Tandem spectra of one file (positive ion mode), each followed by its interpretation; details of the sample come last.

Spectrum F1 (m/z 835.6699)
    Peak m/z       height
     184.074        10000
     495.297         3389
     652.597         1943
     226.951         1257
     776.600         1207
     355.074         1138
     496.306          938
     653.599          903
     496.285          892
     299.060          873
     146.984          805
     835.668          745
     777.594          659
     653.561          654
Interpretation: Ion formula probably C49H92N2O6P+. Confidence 0.74. Observed at 496 s.
Peaks:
  m/z 146.984 C4H4O4P+
  m/z 184.074 C12H10NO+
  m/z 495.297 C26H44N2O5P+
  m/z 776.600 C47H85O6P+•
  m/z 777.594 C45H82N2O6P+ loss of C4H10
  m/z 835.668 precursor

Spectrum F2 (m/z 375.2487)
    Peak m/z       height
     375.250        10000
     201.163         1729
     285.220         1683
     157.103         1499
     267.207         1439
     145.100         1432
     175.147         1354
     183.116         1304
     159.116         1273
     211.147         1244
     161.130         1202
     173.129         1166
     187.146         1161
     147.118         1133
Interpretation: Ion formula probably C23H35O4+. A better scan would help confirm this. Confidence 0.73. Observed at 393 s.
Peaks:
  m/z 145.100 C11H13+
  m/z 159.116 C12H15+
  m/z 175.147 C13H19+
  m/z 183.116 C14H15+ loss of C9H20O4
  m/z 187.146 C14H19+ loss of C9H16O4
  m/z 201.163 C15H21+ loss of C8H14O4
  m/z 211.147 C16H19+ loss of C7H16O4
  m/z 285.220 C20H29O+ loss of C3H6O3
  m/z 375.250 precursor
Ranked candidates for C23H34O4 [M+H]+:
  Rostafuroxin, CC12CCC(O)CC1CCC1C2CCC2(C)C(O)(c3ccoc3)CCC12O 0.05
  CC(=O)OC1CCC2(C)C3CCC4(C)C(C(C)=O)CCC4C3CC3OC32C1 0.03
  CC(=O)OC1CCC2(C)C(=CCC3C4CCC(C(C)=O)C4(C)CCC32O)C1 0.03
  other 0.89

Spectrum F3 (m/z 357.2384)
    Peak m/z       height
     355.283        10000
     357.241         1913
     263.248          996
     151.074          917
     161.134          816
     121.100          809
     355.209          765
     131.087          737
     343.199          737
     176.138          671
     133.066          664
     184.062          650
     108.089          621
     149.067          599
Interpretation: Ion formula probably C23H33O3+. A better scan would help confirm this. Some main peaks are unassigned, so the spectrum may be mixed. Observed at 413 s.

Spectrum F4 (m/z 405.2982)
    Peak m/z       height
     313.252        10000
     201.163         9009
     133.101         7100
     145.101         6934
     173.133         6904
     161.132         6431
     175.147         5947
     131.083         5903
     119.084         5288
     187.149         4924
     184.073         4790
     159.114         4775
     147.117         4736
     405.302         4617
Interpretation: Low-mass fragments fit 173.133 C13H17+, 161.132 C12H17+, 147.117 C11H15+, 145.101 C11H13+, 133.101 C10H13+. No formula scored well. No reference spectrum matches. Observed at 419 s.

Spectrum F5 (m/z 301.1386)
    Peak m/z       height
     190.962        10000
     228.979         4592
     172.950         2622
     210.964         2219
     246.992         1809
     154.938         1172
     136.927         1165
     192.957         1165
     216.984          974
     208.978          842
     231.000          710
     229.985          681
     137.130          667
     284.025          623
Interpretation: Ion formula probably C16H22NaO4+. This ion alone may not settle the call. Some main peaks are unassigned, so the spectrum may be mixed. Observed at 381 s.

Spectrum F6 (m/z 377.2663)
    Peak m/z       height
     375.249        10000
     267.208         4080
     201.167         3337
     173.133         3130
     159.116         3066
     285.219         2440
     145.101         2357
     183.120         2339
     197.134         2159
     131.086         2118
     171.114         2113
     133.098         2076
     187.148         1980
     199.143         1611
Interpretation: Likely formula C23H36O4 ([M+H]+, ion C23H37O4+). Observed at 394 s.

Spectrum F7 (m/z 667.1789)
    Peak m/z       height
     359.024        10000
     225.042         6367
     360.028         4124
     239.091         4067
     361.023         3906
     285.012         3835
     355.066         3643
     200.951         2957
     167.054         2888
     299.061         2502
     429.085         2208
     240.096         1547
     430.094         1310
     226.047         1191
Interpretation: Reads as siloxane background ion. Confidence 0.95. Observed at 514 s.

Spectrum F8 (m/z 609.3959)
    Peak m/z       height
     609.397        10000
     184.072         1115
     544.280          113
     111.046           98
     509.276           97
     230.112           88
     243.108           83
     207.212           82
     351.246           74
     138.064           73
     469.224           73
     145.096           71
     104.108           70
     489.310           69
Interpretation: Low-mass fragments fit 145.096 C6H13N2O2+, 104.108 C5H14NO+. No formula scored well. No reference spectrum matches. Observed at 400 s.

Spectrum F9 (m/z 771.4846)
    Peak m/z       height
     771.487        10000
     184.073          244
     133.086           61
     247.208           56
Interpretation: Tentatively the lipid PS 34:5 (C40H68NO10P, [M+NH4]+). A better scan would help confirm this. Confidence 0.61. Observed at 385 s.
Peaks:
  m/z 184.073 C5H15NO4P+
  m/z 771.487 precursor

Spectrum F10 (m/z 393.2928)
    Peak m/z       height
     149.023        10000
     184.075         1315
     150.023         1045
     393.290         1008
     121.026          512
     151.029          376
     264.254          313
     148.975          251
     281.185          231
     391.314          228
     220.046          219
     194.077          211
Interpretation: Ion formula probably C22H42NaO4+. A better scan would help confirm this. Observed at 494 s.

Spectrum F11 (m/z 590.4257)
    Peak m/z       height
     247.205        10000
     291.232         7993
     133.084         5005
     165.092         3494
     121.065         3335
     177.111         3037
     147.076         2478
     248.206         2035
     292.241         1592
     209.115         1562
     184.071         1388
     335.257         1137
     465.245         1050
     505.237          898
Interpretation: Tentatively CCCCCCCCCc1ccc(OCCOCCOCCOCCOCCOCCOCCOCCO)cc1 (C31H56O9, [M+NH4]+). A better scan would help confirm this. Confidence 0.57. Observed at 393 s.
Peaks:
  m/z 121.065 C8H9O+
  m/z 184.071 C9H12O4+•
  m/z 209.115 C12H17O3+
  m/z 247.205 C17H27O+
  m/z 291.232 C19H31O2+
Ranked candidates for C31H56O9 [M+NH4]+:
  CCCCCCCCCc1ccc(OCCOCCOCCOCCOCCOCCOCCOCCO)cc1 0.57
  other 0.43

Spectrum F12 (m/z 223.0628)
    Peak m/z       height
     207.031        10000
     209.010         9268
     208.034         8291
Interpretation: Reads as siloxane background ion. Confidence 0.95. Observed at 489 s.

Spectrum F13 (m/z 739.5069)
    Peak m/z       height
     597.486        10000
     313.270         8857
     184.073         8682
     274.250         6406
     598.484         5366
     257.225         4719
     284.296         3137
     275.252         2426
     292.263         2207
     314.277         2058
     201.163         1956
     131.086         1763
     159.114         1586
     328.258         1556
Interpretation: Mass differences fit C2H8NO4P to 598.484. Low-mass fragments fit 131.086 C10H11+. No formula scored well. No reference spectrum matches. Observed at 525 s.

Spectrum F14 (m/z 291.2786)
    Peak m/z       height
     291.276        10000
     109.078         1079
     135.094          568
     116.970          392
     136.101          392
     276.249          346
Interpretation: Ion formula probably C19H35N2+. A better scan would help confirm this. Observed at 494 s.

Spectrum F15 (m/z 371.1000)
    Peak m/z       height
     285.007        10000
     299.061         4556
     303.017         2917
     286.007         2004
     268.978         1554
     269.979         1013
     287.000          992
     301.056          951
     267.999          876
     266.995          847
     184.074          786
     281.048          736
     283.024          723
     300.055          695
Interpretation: Reads as siloxane background ion. Confidence 0.95. Observed at 458 s.

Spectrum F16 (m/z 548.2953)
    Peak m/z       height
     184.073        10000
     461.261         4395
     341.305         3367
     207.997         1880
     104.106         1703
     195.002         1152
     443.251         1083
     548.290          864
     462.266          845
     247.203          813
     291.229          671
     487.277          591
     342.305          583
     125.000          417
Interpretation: Ion formula probably C24H48NNaO9P+. Confidence 0.58. Observed at 391 s.
Peaks:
  m/z 104.106 C5H14NO+
  m/z 195.002 C3H9NaO6P+
  m/z 207.997 C3H8NNaO6P+
  m/z 247.203 C15H28NaO+
  m/z 341.305 C21H41O3+
  m/z 487.277 C23H45NaO7P+ loss of CH3NO2
  m/z 548.290 precursor

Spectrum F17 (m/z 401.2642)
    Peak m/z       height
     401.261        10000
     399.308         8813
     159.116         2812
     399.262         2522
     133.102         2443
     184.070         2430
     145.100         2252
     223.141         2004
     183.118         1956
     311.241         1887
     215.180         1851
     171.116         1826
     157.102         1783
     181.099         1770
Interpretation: Low-mass fragments fit 171.116 C13H15+, 159.116 C12H15+. No formula scored well. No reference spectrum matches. Observed at 412 s.

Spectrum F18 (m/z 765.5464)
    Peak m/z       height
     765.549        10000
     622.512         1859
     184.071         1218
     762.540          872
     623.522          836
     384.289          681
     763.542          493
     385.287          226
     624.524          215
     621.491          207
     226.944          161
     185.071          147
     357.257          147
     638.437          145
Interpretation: Ion formula probably C43H78N2O7P+. A better scan would help confirm this. Confidence 0.70. Observed at 507 s.
Peaks:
  m/z 184.071 C5H15NO4P+
  m/z 357.257 C27H33+
  m/z 384.289 C25H38NO2+
  m/z 765.549 precursor

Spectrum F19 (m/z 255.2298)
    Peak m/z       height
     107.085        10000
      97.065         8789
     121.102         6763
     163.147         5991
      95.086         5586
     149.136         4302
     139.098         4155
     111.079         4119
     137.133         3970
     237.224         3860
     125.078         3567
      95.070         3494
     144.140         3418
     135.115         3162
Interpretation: Likely formula C16H30O2 ([M+H]+, ion C16H31O2+). Some main peaks are unassigned, so the spectrum may be mixed. Observed at 423 s.

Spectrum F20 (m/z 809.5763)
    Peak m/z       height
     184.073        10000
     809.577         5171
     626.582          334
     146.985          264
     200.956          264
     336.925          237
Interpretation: Ion formula probably C45H82N2O8P+. A better scan would help confirm this. Confidence 0.73. Observed at 503 s.
Peaks:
  m/z 184.073 C5H15NO4P+
  m/z 809.577 precursor

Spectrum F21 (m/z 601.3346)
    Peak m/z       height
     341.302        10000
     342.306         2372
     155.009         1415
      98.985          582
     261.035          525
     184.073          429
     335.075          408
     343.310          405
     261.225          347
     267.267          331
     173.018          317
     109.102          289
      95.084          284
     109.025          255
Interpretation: Probably LPI 18:0, C27H53O12P, as [M+H]+. Confidence 0.77. Observed at 401 s.
Peaks:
  m/z 155.009 C3H8O5P+
  m/z 261.035 C6H14O9P+
  m/z 341.302 C21H41O3+

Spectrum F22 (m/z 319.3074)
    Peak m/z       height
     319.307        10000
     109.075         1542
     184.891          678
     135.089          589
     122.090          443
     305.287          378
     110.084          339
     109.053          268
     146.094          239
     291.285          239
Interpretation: Ion formula probably C21H39N2+. A better scan would help confirm this. Observed at 525 s.

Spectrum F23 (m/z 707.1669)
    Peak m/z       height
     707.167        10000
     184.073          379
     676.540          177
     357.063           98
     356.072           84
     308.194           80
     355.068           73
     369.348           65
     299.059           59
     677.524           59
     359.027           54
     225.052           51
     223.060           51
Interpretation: Reads as siloxane background ion. A better scan would help confirm this. Confidence 0.93. Observed at 513 s.

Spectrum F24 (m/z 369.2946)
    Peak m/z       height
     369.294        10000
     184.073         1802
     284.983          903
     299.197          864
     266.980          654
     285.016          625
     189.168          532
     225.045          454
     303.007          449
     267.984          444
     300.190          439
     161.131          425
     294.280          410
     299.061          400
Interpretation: Reads as siloxane background ion. A better scan would help confirm this. Confidence 0.93. Observed at 424 s.

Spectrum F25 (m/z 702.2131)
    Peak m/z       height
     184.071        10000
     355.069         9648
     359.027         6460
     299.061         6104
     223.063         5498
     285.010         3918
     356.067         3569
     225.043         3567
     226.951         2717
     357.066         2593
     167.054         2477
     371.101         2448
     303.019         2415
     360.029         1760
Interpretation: Reads as siloxane background ion. Confidence 0.95. Observed at 514 s.

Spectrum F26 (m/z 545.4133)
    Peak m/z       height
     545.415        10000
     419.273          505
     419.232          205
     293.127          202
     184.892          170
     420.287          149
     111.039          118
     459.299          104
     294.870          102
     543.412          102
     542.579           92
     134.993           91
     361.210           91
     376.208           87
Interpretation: Ion formula probably C32H58NaO5+. A better scan would help confirm this. Observed at 512 s.

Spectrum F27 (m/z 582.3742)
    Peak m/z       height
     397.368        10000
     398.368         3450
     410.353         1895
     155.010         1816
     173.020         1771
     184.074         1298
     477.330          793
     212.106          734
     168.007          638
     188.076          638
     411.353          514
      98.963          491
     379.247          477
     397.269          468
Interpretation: Tentatively the lipid LPS 22:0 (C28H56NO9P, [M+H]+). Confidence 0.55. Observed at 473 s.
Peaks:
  m/z 155.010 C3H8O5P+
  m/z 173.020 C3H10O6P+
  m/z 184.074 C12H10NO+
  m/z 212.106 C14H14NO+
  m/z 397.269 C19H42O6P+ loss of C9H15NO3
  m/z 397.368 C25H49O3+ loss of C3H8NO6P
  m/z 477.330 C25H50O6P+ loss of C3H7NO3

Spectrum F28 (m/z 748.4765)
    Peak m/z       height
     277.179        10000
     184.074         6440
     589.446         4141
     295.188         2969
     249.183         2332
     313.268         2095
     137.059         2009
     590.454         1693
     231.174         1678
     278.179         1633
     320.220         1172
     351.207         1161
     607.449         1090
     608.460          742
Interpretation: Ion formula probably C38H71NO11P+. Confidence 0.59. Observed at 422 s.
Peaks:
  m/z 137.059 C8H9O2+
  m/z 184.074 C5H15NO4P+
  m/z 231.174 C16H23O+
  m/z 249.183 C16H25O2+
  m/z 277.179 C17H25O3+
  m/z 295.188 C17H27O4+
  m/z 320.220 C19H30NO3+
  m/z 589.446 C36H61O6+ loss of C2H10NO5P
  m/z 590.454 C32H65NO6P+ loss of C6H6O5
  m/z 607.449 C36H64O5P+ loss of C2H7NO6
  m/z 608.460 C32H67NO7P+ loss of C6H4O4

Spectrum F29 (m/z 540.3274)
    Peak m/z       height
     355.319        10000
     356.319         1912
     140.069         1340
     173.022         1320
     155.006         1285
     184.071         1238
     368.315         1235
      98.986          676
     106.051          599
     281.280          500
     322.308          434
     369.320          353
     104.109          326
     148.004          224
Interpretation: Probably LPS 19:0, C25H50NO9P, as [M+H]+. Confidence 0.87. Observed at 409 s.
Peaks:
  m/z 140.069 C7H10NO2+
  m/z 184.071 C9H12O4+•
  m/z 322.308 C21H40NO+
  m/z 355.319 C22H43O3+ loss of C3H8NO6P
  m/z 368.315 C22H42NO3+ loss of C3H9O6P

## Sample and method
Source given for the study: animalia
Mass spectrometer: maXis
Preparation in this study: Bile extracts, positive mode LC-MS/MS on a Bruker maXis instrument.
Method: positive mode LC-MS/MS, maXis
Material: bile
Study: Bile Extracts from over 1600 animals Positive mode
Tags: Bile Acids, Animals, Bile Salts
